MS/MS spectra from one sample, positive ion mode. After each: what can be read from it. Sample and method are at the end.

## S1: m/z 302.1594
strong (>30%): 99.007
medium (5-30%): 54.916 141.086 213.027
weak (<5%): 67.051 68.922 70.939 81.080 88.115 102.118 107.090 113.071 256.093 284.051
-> Best ion formula, uncertain: C14H24NO6+. RT = 53.1 min.
Annotated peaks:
99.007 = C4H3O3+

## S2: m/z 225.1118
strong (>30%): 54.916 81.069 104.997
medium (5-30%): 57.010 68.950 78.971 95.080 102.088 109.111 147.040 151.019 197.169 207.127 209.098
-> Composition C12H17O4+; not identified further. A better scan would help confirm this. RT = 53.0 min

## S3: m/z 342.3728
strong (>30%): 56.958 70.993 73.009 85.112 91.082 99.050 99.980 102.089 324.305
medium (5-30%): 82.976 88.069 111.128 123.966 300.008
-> Not annotated. RT = 53.0 min

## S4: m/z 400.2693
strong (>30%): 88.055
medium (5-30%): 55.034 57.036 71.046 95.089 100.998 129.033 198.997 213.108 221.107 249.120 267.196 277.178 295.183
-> Best ion formula, uncertain: C21H38NO6+. Much of the strong signal is not assigned to this ion. RT = 53.1 min

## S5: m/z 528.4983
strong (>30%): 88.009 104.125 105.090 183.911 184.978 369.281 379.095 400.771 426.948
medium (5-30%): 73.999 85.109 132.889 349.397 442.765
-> Best ion formula, uncertain: C32H66NO4+. Much of the strong signal is not assigned to this ion. RT = 53.1 min

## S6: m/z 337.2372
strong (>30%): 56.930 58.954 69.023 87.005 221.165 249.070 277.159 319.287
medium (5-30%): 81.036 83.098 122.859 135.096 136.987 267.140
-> Best ion formula, uncertain: C20H33O4+. Much of the strong signal is not assigned to this ion. RT = 53.1 min

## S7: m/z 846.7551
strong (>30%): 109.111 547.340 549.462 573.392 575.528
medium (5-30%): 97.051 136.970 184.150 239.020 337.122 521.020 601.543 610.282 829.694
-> Best ion formula, uncertain: C53H100NO6+. Much of the strong signal is not assigned to this ion. RT = 52.9 min

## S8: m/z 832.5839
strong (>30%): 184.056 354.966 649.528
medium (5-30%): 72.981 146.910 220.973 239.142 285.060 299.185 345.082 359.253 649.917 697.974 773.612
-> Best ion formula, uncertain: C48H83NO8P+. A better scan would help confirm this. RT = 53.0 min

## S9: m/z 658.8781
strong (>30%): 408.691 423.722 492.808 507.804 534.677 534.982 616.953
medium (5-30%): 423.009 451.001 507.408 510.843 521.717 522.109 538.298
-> Reads as inorganic or metal-containing ion. RT = 53.1 min

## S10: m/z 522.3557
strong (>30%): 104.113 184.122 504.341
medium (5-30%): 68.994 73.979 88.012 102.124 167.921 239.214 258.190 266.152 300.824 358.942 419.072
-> Best ion formula, uncertain: C26H53NO7P+. Much of the strong signal is not assigned to this ion. RT = 52.9 min

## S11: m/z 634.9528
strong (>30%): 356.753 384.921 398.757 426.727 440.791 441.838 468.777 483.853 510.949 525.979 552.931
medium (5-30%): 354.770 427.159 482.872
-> Reads as inorganic or metal-containing ion. RT = 53.0 min

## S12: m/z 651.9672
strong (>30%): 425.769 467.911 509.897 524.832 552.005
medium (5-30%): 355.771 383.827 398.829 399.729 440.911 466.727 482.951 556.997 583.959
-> Reads as inorganic or metal-containing ion. RT = 53.0 min

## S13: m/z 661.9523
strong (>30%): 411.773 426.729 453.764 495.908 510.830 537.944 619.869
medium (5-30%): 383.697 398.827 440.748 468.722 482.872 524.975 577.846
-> Reads as inorganic or metal-containing ion. RT = 53.0 min

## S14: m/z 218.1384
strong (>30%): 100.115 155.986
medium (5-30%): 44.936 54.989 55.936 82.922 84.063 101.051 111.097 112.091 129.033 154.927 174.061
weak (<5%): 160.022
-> Best ion formula, uncertain: C10H20NO4+. Much of the strong signal is not assigned to this ion. RT = 53.0 min

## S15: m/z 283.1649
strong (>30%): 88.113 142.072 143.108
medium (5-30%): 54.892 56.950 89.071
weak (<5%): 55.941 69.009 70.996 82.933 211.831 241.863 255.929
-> Best ion formula, uncertain: C14H23N2O4+. A better scan would help confirm this. RT = 53.1 min

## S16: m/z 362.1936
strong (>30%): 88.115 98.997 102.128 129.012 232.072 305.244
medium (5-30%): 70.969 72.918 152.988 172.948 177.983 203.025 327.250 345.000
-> Best ion formula, uncertain: C18H29NNaO5+. Another ion of the same compound would help confirm this. RT = 53.0 min

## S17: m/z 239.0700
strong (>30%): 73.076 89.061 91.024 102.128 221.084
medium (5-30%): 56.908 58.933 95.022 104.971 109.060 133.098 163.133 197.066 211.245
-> Unknown. RT = 53.1 min

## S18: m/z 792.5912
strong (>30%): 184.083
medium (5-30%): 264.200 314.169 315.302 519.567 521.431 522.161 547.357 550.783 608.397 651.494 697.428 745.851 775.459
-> Best ion formula, uncertain: C46H83NO7P+. A better scan would help confirm this. RT = 53.0 min

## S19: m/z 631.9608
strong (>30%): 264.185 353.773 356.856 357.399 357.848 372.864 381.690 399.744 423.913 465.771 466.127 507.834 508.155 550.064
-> Reads as inorganic or metal-containing ion. RT = 53.0 min

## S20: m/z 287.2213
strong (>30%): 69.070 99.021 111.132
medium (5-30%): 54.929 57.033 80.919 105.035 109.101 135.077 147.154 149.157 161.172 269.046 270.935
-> Unknown. RT = 53.1 min

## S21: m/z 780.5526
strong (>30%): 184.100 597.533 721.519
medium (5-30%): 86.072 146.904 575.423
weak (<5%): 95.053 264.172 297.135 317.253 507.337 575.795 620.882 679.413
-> Tentatively the lipid PC 36:5 (C44H79NO8P, [M]+). RT = 53.0 min.
Annotated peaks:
597.533 = C37H74O3P+ loss of C7H5NO5

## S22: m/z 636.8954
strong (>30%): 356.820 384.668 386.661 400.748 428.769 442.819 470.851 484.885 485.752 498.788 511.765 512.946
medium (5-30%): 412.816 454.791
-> Reads as inorganic or metal-containing ion. RT = 53.0 min

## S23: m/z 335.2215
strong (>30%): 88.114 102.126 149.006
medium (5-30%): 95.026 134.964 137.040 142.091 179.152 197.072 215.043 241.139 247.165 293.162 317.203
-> Best ion formula, uncertain: C20H31O4+. RT = 53.0 min

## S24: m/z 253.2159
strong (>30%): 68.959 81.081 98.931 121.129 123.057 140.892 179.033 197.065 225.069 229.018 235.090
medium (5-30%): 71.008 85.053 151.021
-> No annotation. RT = 53.1 min

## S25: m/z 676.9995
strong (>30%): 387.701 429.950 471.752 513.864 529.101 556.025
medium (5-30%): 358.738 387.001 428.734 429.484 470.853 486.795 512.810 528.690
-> Reads as inorganic or metal-containing ion. A better scan would help confirm this. RT = 53.0 min

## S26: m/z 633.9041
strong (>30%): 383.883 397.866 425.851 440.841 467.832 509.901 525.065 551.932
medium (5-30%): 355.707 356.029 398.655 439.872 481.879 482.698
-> Reads as inorganic or metal-containing ion. RT = 53.0 min

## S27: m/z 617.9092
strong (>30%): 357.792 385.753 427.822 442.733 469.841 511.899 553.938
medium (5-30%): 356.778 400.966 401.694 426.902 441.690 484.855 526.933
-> Reads as inorganic or metal-containing ion. RT = 53.0 min

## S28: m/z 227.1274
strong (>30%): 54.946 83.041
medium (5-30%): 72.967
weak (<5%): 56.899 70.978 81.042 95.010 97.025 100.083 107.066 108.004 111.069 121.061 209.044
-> Best ion formula, uncertain: C12H19O4+. A better scan would help confirm this. Much of the strong signal is not assigned to this ion. RT = 53.0 min

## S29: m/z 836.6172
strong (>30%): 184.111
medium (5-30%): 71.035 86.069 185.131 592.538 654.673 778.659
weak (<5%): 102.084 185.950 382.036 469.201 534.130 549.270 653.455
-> Probably PC 40:5, C48H86NO8P, as [M+H]+. RT = 52.9 min.
Annotated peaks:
184.111 = C13H14N+
185.131 = C14H17+

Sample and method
Source: Homo sapiens
Instrument: Orbitrap Eclipse
Study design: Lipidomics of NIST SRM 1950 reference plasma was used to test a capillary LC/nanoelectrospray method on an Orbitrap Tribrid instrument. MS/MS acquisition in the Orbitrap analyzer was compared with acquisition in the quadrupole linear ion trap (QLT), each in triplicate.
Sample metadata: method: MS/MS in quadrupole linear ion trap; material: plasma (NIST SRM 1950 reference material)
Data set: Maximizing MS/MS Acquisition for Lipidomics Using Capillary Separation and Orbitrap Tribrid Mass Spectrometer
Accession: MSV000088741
